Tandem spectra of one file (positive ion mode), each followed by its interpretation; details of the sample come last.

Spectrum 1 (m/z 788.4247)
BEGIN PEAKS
(136.0764 27) [C8H10NO+]
(201.1243 26) [C9H17N2O3+]
(242.1526 27)
(272.1615 100)
(370.2066 49)
(419.2294 67)
(472.2547 34)
(489.2802 36)
(517.2764 85)
(788.4338 26) [C37H58N9O10+ (precursor)]
END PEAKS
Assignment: Tentative composition C37H58N9O10+. Estimated probability 0.53. It comes off at 3.9 min.

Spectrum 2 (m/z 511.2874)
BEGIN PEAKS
(86.1013 16)
(120.0837 30)
(171.1497 100) [C9H19N2O+]
(199.1436 56) [C10H19N2O2+]
(199.1790 17)
(227.1758 18) [C12H23N2O2+]
(233.1644 33) [C14H21N2O+]
(261.1569 18)
(359.1888 31) [C24H25NO2+•]
(416.2133 60)
END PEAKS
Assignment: Ion C26H40N4NaO5+, likely [M+Na]+ of C26H40N4O5; structure open. This ion alone may not settle the call. Estimated probability 0.76. It comes off at 4.0 min.

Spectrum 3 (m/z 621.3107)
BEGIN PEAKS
(120.0835 31)
(218.1027 27) [C9H16NO5+]
(228.1315 16)
(263.1386 100) [C14H19N2O3+]
(331.1830 73) [C10H27N4O8+]
(349.1459 16)
(359.1797 94)
(360.1799 22)
(506.2549 27) [C28H34N4O5+•]
(507.2505 17) [C29H35N2O6+ (CH10N2O4 lost)]
END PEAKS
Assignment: Ion C30H45N4O10+, likely [M+H]+ of C30H44N4O10; structure open. This scan alone may not settle the call. Estimated probability 0.84. It comes off at 4.0 min.

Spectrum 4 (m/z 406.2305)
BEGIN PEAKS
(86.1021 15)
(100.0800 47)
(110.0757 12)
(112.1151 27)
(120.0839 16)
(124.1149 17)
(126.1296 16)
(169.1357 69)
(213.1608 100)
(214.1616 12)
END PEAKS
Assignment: Tentative composition C21H32N3O5+. This scan alone may not settle the call. Much of the strong signal is not assigned to this ion. It comes off at 4.0 min.

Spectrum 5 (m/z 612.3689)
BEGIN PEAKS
(86.1021 21)
(157.1358 100)
(185.1297 52) [C9H17N2O2+]
(242.1496 88) [C11H20N3O3+]
(270.1813 39) [C13H24N3O3+]
(327.2413 42)
(341.2160 35)
(355.2340 50)
(426.3076 17)
(454.3015 54)
END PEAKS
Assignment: Ion C28H50N7O8+, likely [M+H]+ of C28H49N7O8; structure open. This scan alone may not settle the call. Estimated probability 0.76. It comes off at 4.0 min.

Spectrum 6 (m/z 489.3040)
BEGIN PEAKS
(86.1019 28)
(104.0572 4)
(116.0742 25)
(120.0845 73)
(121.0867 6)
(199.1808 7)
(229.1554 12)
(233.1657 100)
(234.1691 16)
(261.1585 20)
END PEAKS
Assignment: Composition C26H41N4O5+; not identified further. It comes off at 4.1 min.

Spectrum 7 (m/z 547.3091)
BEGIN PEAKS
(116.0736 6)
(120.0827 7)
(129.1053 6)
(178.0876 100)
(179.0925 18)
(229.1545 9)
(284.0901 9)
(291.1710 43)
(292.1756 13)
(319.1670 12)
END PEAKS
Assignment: Ion C28H43N4O7+, likely [M+H]+ of C28H42N4O7; structure open. It comes off at 4.1 min.

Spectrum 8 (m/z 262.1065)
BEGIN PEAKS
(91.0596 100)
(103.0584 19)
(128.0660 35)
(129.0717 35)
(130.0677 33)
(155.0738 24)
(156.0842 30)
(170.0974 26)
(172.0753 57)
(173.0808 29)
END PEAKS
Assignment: Fragments with one fitting formula: 170.0974 C12H12N+. It comes off at 4.1 min.

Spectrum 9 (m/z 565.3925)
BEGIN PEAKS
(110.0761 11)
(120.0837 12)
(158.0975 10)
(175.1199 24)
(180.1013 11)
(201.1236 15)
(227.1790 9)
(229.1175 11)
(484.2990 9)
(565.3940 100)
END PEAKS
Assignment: Composition C30H53N4O6+; not identified further. This scan alone may not settle the call. It comes off at 4.1 min.

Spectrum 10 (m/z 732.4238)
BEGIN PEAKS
(120.0861 17)
(171.1120 21)
(185.0945 33) [C11H11N3+•]
(231.1699 18) [C11H23N2O3+]
(298.1753 25)
(318.1759 24)
(415.2531 100)
(416.2504 26) [C18H34N5O6+]
(562.3211 24) [C23H44N7O9+ (C13H14 lost)]
(563.3242 24) [C31H47O9+ (C5H11N7 lost)]
END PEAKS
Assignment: Ion C36H58N7O9+, likely [M+H]+ of C36H57N7O9; structure open. Estimated probability 0.84. It comes off at 4.1 min.

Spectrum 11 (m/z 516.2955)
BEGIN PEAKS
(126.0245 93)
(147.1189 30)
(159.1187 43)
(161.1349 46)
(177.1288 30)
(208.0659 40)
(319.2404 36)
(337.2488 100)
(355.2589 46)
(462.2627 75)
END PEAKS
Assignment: Composition C26H46NO7S+; not identified further. This scan alone may not settle the call. It comes off at 4.2 min.

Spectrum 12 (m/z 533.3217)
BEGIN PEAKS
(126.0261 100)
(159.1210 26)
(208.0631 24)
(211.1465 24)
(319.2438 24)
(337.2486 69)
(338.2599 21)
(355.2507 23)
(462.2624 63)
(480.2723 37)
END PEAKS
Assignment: Composition C26H49N2O7S+; not identified further. It comes off at 4.3 min.

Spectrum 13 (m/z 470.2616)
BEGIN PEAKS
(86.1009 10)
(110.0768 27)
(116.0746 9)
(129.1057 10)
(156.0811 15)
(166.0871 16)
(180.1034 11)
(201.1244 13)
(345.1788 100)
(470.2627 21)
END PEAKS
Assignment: Fragments with one fitting formula: 166.0871 C9H12NO2+, 156.0811 C11H10N+. It comes off at 4.3 min.

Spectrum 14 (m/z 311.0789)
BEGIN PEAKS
(92.0550 34)
(108.0486 80) [C3H10NOS+]
(110.0644 11)
(141.0541 22) [C7H9O3+ (C5H6N4OS lost)]
(154.0627 25) [C8H10O3+•]
(156.0118 11) [C6H6NO2S+ (C6H9N3O2 lost)]
(156.0791 100)
(157.0800 9)
(173.0593 32)
(230.0801 9)
END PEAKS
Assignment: Likely Sulfadimethoxine, COc1cc(NS(=O)(=O)c2ccc(N)cc2)nc(OC)n1 (C12H14N4O4S, [M+H]+). Estimated probability 0.78. It comes off at 4.3 min.
Possible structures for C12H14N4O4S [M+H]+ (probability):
0.78 Sulfadimethoxine, COc1cc(NS(=O)(=O)c2ccc(N)cc2)nc(OC)n1
0.08 Sulfadoxine, COc1ncnc(NS(=O)(=O)c2ccc(N)cc2)c1OC
0.07 sulphamoprine, COc1cc(OC)nc(NS(=O)(=O)c2ccc(N)cc2)n1
0.07 something else

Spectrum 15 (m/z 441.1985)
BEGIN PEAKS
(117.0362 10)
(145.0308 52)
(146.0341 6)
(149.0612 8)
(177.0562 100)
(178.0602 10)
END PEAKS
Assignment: Composition C24H29N2O6+; not identified further. This scan alone may not settle the call. It comes off at 4.3 min.

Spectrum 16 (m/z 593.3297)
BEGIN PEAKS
(343.1640 64) [C19H23N2O4+]
(344.1712 100) [C14H24N4O6+•]
(345.1746 20)
(468.2478 18) [C26H34N3O5+ (C7H11NO lost)]
(469.2545 15)
(470.2596 6)
(593.3328 22) [C33H45N4O6+ (precursor)]
END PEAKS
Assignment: Ion C33H45N4O6+, likely [M+H]+ of C33H44N4O6; structure open. Likely class: Tetrapyrroles and derivatives. Estimated probability 0.73. It comes off at 4.4 min.
Possible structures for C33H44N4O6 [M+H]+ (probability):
0.16 CCC1=C(C)C(Cc2[nH]c(C=C3N=C(CC4NC(=O)C(C)C4CC)C(C)=C3CCC(=O)O)c(CCC(=O)O)c2C)NC1=O (in silico)
0.84 something else

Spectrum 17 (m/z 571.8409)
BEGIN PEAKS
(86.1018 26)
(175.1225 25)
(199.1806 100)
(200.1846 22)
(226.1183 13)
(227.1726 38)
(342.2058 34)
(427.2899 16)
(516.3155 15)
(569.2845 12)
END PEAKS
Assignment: Not annotated. It comes off at 4.4 min.

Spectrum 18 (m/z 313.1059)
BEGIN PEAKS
(105.0380 3)
(107.0536 3)
(183.0826 5)
(211.0759 100) [C14H11O2+ (C4H6O3 lost)]
(212.0774 20)
(253.0860 27) [C16H13O3+ (C2H4O2 lost)]
(254.0870 3)
END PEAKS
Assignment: Tentative composition C18H17O5+. This scan alone may not settle the call. Estimated probability 0.80. It comes off at 4.5 min.

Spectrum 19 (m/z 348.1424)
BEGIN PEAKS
(135.1213 19)
(145.1001 10)
(179.1111 12)
(211.0762 100) [C14H11O2+ (C4H11NO4 lost)]
(212.0820 18)
(225.0914 8) [C15H13O2+ (C3H9NO4 lost)]
(226.0970 10)
(241.2005 8)
(253.0870 48) [C16H13O3+ (C2H9NO3 lost)]
(271.0935 36)
END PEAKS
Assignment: Tentative composition C18H22NO6+. Estimated probability 0.80. It comes off at 4.5 min.

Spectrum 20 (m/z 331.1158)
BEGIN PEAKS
(105.0352 6)
(107.0529 8)
(149.0688 5)
(159.1171 5) [C12H15+ (C6H4O6 lost)]
(183.1159 6)
(211.0759 100) [C14H11O2+ (C4H8O4 lost)]
(212.0811 22)
(253.0851 26) [C16H13O3+ (C2H6O3 lost)]
(254.0884 8)
(271.0909 6)
END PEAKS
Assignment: Tentative composition C18H19O6+. This ion alone may not settle the call. Estimated probability 0.72. It comes off at 4.5 min.

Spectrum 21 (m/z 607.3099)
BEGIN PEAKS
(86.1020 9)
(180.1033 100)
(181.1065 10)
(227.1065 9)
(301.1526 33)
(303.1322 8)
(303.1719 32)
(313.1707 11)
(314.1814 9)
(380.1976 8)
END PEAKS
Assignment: Tentative composition C33H43N4O7+. This scan alone may not settle the call. It comes off at 4.6 min.

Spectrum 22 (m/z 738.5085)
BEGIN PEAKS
(120.0835 18)
(155.0865 30) [C12H11+]
(199.1811 17) [C11H23N2O+]
(212.1038 11) [C9H14N3O3+]
(227.1789 23) [C17H23+]
(268.1639 53)
(353.2485 11) [C24H33O2+]
(399.2590 100)
(400.2568 21) [C18H34N5O5+]
(512.3425 12)
END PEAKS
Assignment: Ion C37H68N7O8+, likely [M+H]+ of C37H67N7O8; structure open. This scan alone may not settle the call. Estimated probability 0.80. It comes off at 4.7 min.

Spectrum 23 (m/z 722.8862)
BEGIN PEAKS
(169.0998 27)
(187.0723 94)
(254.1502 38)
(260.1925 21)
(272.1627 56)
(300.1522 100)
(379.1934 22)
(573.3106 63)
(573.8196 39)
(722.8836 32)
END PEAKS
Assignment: Unknown. It comes off at 4.7 min.

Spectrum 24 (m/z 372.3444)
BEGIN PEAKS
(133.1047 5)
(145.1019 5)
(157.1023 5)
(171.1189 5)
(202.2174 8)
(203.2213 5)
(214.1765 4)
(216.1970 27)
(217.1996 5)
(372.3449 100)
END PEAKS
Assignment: Fragments with one fitting formula: 157.1023 C12H13+, 145.1019 C11H13+. Candidate ion formulas, none certain: C22H46NO3+ 0.37. It comes off at 4.8 min.

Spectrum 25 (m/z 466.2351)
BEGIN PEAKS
(86.1025 10)
(124.1161 12)
(160.0784 14) [C7H14NOS+]
(169.1350 21)
(181.1346 79) [C10H17N2O+]
(182.1382 10)
(225.1597 100) [C12H21N2O2+]
(226.1624 14)
(273.1624 16) [C13H25N2O2S+ (C10H11NO3 lost)]
(279.1656 20) [C16H25NOS+•]
END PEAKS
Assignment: Ion C23H36N3O5S+, likely [M+H]+ of C23H35N3O5S; structure open. Estimated probability 0.88. It comes off at 4.8 min.

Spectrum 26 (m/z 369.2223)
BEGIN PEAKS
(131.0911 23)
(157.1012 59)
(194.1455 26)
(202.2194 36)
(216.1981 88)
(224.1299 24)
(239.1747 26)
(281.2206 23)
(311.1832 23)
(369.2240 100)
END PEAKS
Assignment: Fragments with one fitting formula: 157.1012 C12H13+. It comes off at 4.8 min.

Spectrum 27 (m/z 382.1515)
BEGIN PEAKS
(134.0504 5)
(174.1369 3)
(182.0512 100) [C8H10N2OS+•]
(183.0533 7)
(184.0491 5)
(194.0516 27) [C9H10N2OS+•]
(250.1127 17) [C11H16N5S+ (C5H8O4 lost)]
END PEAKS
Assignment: Likely CSc1nc(NCC=C(C)C)c2ncn(C3OC(CO)C(O)C3O)c2n1 (C16H23N5O4S, [M+H]+). Likely class: Purine nucleosides. Estimated probability 0.75. It comes off at 4.8 min.
Possible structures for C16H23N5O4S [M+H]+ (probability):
0.75 CSc1nc(NCC=C(C)C)c2ncn(C3OC(CO)C(O)C3O)c2n1
0.25 something else

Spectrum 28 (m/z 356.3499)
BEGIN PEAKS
(95.0853 2) [C7H11+]
(133.1035 3)
(147.1162 2) [C11H15+]
(184.2054 8) [C12H26N+ (C10H20O2 lost)]
(198.1857 2) [C12H24NO+ (C10H22O lost)]
(200.2020 31) [C12H26NO+ (C10H20O lost)]
(201.2057 5)
(202.2160 24) [C12H28NO+ (C10H18O lost)]
(203.2214 3)
(356.3508 100) [C22H46NO2+ (precursor)]
END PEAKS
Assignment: Tentative composition C22H46NO2+. This scan alone may not settle the call. Estimated probability 0.88. It comes off at 4.8 min.

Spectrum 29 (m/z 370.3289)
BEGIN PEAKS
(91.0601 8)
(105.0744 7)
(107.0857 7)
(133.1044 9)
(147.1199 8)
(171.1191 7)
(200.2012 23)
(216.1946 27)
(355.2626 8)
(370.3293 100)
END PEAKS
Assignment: Fragments with one fitting formula: 107.0857 C8H11+. It comes off at 4.9 min.

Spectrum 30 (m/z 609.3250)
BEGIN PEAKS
(110.0724 7)
(180.1022 100) [C10H14NO2+]
(181.1052 15)
(287.1390 26) [C16H19N2O3+]
(288.1411 7)
(301.1278 5) [C14H21O7+]
(301.1512 4)
(303.1740 9) [C22H23O+]
(305.1490 30) [C16H21N2O4+]
(306.1578 5)
END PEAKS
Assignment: Tentative composition C33H45N4O7+. Likely class: Tetrapyrroles and derivatives. Estimated probability 0.79. It comes off at 4.9 min.
Possible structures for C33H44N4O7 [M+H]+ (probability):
0.13 CCC1=C(C)C(Cc2[nH]c(Cc3[nH]c(CC4NC(=O)C(C)=C4CCO)c(C)c3CCC(=O)O)c(CCC(=O)O)c2C)NC1=O
0.87 something else

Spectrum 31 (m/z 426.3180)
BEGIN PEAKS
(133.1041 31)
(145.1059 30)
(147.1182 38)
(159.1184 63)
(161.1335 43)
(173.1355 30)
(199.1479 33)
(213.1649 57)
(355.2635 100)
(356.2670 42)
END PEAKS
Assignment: Composition C24H44NO5+; not identified further. This scan alone may not settle the call. Much of the strong signal is not assigned to this ion. It comes off at 5.0 min.

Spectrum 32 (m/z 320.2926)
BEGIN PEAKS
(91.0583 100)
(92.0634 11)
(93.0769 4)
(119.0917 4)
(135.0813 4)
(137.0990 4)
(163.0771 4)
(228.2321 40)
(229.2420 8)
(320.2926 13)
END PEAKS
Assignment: Composition C21H38NO+; not identified further. This scan alone may not settle the call. Much of the strong signal is not assigned to this ion. It comes off at 5.0 min.

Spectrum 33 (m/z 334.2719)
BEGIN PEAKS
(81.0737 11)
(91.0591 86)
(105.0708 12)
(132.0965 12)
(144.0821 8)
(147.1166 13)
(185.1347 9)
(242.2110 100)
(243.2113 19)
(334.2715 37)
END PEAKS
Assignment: Tentative composition C21H36NO2+. This scan alone may not settle the call. It comes off at 5.0 min.

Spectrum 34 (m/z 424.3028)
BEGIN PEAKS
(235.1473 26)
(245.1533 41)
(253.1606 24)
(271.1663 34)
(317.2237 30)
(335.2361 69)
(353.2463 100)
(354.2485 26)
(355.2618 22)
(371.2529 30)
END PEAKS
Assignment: Tentatively 7-Ketodeoxycholic acid, CC(CCC(=O)O)C1CCC2C3C(=O)CC4CC(O)CCC4(C)C3CC(O)C12C (C24H38O5, [M+NH4]+). It comes off at 5.1 min.

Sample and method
Organism: Mus musculus
MS platform: maXis 4G
Extract: methanol-water (7:3)
Treatment: taurocholic acid gavage
Material: caecum
Study: Bile acids gavage experiment
Tags: bile acids, mice
Accession: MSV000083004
